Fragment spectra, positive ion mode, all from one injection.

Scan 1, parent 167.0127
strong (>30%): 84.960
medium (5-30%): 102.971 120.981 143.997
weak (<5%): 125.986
Likely inorganic or metal-containing ion. (p = 0.80). RT = 574 s

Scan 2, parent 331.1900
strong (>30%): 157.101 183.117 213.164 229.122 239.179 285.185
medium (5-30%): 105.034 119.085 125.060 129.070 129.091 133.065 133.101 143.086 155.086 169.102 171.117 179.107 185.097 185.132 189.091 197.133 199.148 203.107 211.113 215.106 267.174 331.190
C20H27O4+; most likely C20H26O4 as [M+H]+. No structure assigned. (p = 0.85). RT = 578 s.
Peak formulas, by exact mass: 105.034 C7H5O+ | 119.085 C9H11+ | 125.060 C7H9O2+ | 129.070 C10H9+ | 129.091 C7H13O2+ | 133.065 C9H9O+ | 133.101 C10H13+ | 143.086 C11H11+ | 155.086 C12H11+ | 157.101 C12H13+ | 169.102 C13H13+ | 171.117 C13H15+ | 179.107 C11H15O2+ | 183.117 C14H15+ | 185.097 C13H13O+ | 189.091 C12H13O2+ | 197.133 C15H17+ | 199.148 C15H19+ | 203.107 C13H15O2+ | 211.113 C15H15O+ | 213.164 C16H21+ | 215.106 C14H15O2+ | 229.122 C15H17O2+ | 285.185 C19H25O2+ | 331.190 precursor

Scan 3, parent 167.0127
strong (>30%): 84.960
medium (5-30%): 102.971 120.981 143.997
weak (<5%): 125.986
Likely inorganic or metal-containing ion. (p = 0.80). RT = 579 s

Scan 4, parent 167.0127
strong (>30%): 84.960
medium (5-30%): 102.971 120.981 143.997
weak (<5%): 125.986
Likely inorganic or metal-containing ion. (p = 0.80). RT = 584 s

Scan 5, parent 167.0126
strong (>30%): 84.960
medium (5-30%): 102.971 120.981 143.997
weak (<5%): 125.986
Likely inorganic or metal-containing ion. (p = 0.80). RT = 592 s

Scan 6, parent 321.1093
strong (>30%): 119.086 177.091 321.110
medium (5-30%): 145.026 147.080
Low-mass fragments fit 119.086 C9H11+. No formula scored well. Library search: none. RT = 602 s

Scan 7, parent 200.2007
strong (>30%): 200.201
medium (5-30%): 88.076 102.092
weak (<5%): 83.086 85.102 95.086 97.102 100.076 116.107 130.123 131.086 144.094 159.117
[M+H]+ of C12H25NO; probably Dodecanamide, CCCCCCCCCCCC(N)=O or a near isomer. Likely class: Fatty Acyls. (p = 0.82). RT = 607 s.
Chance of each structure for C12H25NO [M+H]+: Dodecanamide, CCCCCCCCCCCC(N)=O, p=0.82 | other, p=0.18
Peak formulas, by exact mass: 83.086 C6H11+ | 88.076 C4H10NO+ | 95.086 C7H11+ | 100.076 C5H10NO+ | 102.092 C5H12NO+ | 116.107 C6H14NO+ | 130.123 C7H16NO+ | 200.201 precursor

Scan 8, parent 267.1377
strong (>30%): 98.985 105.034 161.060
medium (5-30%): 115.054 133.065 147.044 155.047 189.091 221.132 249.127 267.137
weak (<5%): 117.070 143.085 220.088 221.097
C18H19O2+; most likely C18H18O2 as [M+H]+. No structure assigned. (p = 0.98). RT = 610 s.
Peak formulas, by exact mass: 105.034 C7H5O+ | 115.054 C9H7+ | 133.065 C9H9O+ | 147.044 C9H7O2+ | 161.060 C10H9O2+ | 189.091 C12H13O2+ | 249.127 C18H17O+ | 267.137 precursor

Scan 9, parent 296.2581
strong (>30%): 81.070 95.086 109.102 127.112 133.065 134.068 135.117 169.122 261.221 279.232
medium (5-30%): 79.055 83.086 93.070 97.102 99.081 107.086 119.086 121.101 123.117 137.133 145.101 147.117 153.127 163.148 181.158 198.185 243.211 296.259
The ion is C18H34NO2+. (p = 1.00). RT = 610 s.
Peak formulas, by exact mass: 79.055 C6H7+ | 81.070 C6H9+ | 83.086 C6H11+ | 93.070 C7H9+ | 95.086 C7H11+ | 97.102 C7H13+ | 99.081 C6H11O+ | 107.086 C8H11+ | 109.102 C8H13+ | 119.086 C9H11+ | 121.101 C9H13+ | 123.117 C9H15+ | 127.112 C8H15O+ | 133.065 C9H9O+ | 135.117 C10H15+ | 137.133 C10H17+ | 145.101 C11H13+ | 147.117 C11H15+ | 153.127 C10H17O+ | 163.148 C12H19+ | 169.122 C10H17O2+ | 198.185 C12H24NO+ | 243.211 C18H27+ | 261.221 C18H29O+ | 296.259 precursor

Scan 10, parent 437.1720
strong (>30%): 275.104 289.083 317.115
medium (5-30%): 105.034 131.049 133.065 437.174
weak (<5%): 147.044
Low-mass fragments fit 133.065 C9H9O+, 131.049 C9H7O+. No formula scored well. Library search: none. RT = 613 s

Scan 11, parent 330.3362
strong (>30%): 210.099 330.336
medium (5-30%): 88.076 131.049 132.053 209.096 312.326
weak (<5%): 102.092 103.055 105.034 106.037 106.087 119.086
C20H44NO2+; most likely C20H40O2 as [M+NH4]+. No structure assigned. RT = 616 s

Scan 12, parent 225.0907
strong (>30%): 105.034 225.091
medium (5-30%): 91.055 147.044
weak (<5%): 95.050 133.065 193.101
[M+H]+ of C15H12O2, probably Dibenzoylmethane, O=C(CC(=O)c1ccccc1)c1ccccc1. (p = 0.77). RT = 626 s.
Chance of each structure for C15H12O2 [M+H]+: Dibenzoylmethane, O=C(CC(=O)c1ccccc1)c1ccccc1, p=0.77 | other, p=0.23
Peak formulas, by exact mass: 91.055 C7H7+ | 95.050 C6H7O+ | 105.034 C7H5O+ benzoyl | 133.065 C9H9O+ | 147.044 C9H7O2+ (*C(=O)CC(=O)c1ccccc1) | 225.091 precursor

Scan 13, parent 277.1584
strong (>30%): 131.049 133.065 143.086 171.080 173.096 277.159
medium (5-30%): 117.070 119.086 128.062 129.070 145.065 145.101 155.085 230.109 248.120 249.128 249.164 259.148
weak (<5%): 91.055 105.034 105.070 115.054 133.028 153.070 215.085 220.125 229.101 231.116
Tentative composition C20H21O+. (p = 0.90). RT = 636 s.
Peak formulas, by exact mass: 91.055 C7H7+ | 105.034 C7H5O+ | 105.070 C8H9+ | 115.054 C9H7+ | 117.070 C9H9+ | 119.086 C9H11+ | 128.062 C10H8+• | 129.070 C10H9+ | 131.049 C9H7O+ | 133.065 C9H9O+ | 143.086 C11H11+ | 145.065 C10H9O+ | 145.101 C11H13+ | 153.070 C12H9+ | 155.085 C12H11+ | 171.080 C12H11O+ | 173.096 C12H13O+ | 215.085 C17H11+ | 230.109 C18H14+• | 248.120 C18H16O+• | 249.128 C18H17O+ | 249.164 C19H21+ | 259.148 C20H19+ | 277.159 precursor

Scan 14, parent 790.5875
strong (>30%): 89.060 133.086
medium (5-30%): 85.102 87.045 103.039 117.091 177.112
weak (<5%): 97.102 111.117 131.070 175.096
C39H84NO14+; most likely C39H80O14 as [M+NH4]+. No structure assigned. (p = 0.84). RT = 639 s.
Chance of each structure for C39H80O14 [M+NH4]+: CCCCCCCCCCCCCOCCOCCOCCOCCOCCOCCOCCOCCOCCOCCOCCOCCOCCO, p=0.45 | CC(C)CCCCCCCCCCOCCOCCOCCOCCOCCOCCOCCOCCOCCOCCOCCOCCOCCO, p=0.05 | other, p=0.50
Peak formulas, by exact mass: 85.102 C6H13+ | 87.045 C4H7O2+ | 89.060 C4H9O2+ | 103.039 C4H7O3+ | 117.091 C6H13O2+ | 131.070 C6H11O3+ | 133.086 C6H13O3+ | 177.112 C8H17O4+

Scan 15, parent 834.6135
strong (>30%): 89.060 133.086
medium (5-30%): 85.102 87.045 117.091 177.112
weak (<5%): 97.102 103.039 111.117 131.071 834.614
Tentatively CCCCCCCCCCCCCOCCOCCOCCOCCOCCOCCOCCOCCOCCOCCOCCOCCOCCOCCO or a related isomer (C41H84O15, [M+NH4]+). Likely class: Organooxygen compounds. (p = 0.51). RT = 640 s.
Chance of each structure for C41H84O15 [M+NH4]+: CCCCCCCCCCCCCOCCOCCOCCOCCOCCOCCOCCOCCOCCOCCOCCOCCOCCOCCO, p=0.37 | CC(C)CCCCCCCCCCOCCOCCOCCOCCOCCOCCOCCOCCOCCOCCOCCOCCOCCOCCO, p=0.05 | other, p=0.58
Peak formulas, by exact mass: 85.102 C6H13+ | 87.045 C4H7O2+ | 89.060 C4H9O2+ | 117.091 C6H13O2+ | 131.071 C6H11O3+ | 133.086 C6H13O3+ | 177.112 C8H17O4+ | 834.614 precursor

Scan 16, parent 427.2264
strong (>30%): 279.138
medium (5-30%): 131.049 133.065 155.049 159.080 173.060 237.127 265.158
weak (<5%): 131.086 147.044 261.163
Low-mass fragments fit 133.065 C9H9O+, 131.049 C9H7O+. No formula scored well. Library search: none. RT = 640 s

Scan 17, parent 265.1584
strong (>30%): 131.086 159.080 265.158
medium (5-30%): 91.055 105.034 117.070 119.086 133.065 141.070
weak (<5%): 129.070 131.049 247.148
C19H21O+; most likely C19H20O as [M+H]+. No structure assigned. (p = 0.90). RT = 643 s.
Peak formulas, by exact mass: 91.055 C7H7+ | 105.034 C7H5O+ | 117.070 C9H9+ | 119.086 C9H11+ | 129.070 C10H9+ | 131.086 C10H11+ | 133.065 C9H9O+ | 141.070 C11H9+ | 159.080 C11H11O+ | 247.148 C19H19+ | 265.158 precursor

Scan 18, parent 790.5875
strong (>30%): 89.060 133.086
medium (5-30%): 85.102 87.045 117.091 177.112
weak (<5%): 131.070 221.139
C39H84NO14+; most likely C39H80O14 as [M+NH4]+. No structure assigned. (p = 0.84). RT = 646 s.
Chance of each structure for C39H80O14 [M+NH4]+: CCCCCCCCCCCCCOCCOCCOCCOCCOCCOCCOCCOCCOCCOCCOCCOCCOCCO, p=0.45 | CC(C)CCCCCCCCCCOCCOCCOCCOCCOCCOCCOCCOCCOCCOCCOCCOCCOCCO, p=0.05 | other, p=0.50
Peak formulas, by exact mass: 85.102 C6H13+ | 87.045 C4H7O2+ | 89.060 C4H9O2+ | 117.091 C6H13O2+ | 133.086 C6H13O3+ | 177.112 C8H17O4+

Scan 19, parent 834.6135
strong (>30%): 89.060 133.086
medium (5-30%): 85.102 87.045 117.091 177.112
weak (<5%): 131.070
Tentatively CCCCCCCCCCCCCOCCOCCOCCOCCOCCOCCOCCOCCOCCOCCOCCOCCOCCOCCO or a related isomer (C41H84O15, [M+NH4]+). Likely class: Organooxygen compounds. (p = 0.51). RT = 646 s.
Chance of each structure for C41H84O15 [M+NH4]+: CCCCCCCCCCCCCOCCOCCOCCOCCOCCOCCOCCOCCOCCOCCOCCOCCOCCOCCO, p=0.37 | CC(C)CCCCCCCCCCOCCOCCOCCOCCOCCOCCOCCOCCOCCOCCOCCOCCOCCOCCO, p=0.05 | other, p=0.58
Peak formulas, by exact mass: 85.102 C6H13+ | 87.045 C4H7O2+ | 89.060 C4H9O2+ | 117.091 C6H13O2+ | 131.070 C6H11O3+ | 133.086 C6H13O3+ | 177.112 C8H17O4+

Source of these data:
Source given for the study: environmental samples
Mass spectrometer: Q Exactive
Preparation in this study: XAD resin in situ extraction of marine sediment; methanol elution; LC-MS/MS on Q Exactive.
Extract: XAD resin in situ extraction
Material: marine sediment
Dataset: LC-MS/MS of XAD in situ extraction of marine sediment
Repository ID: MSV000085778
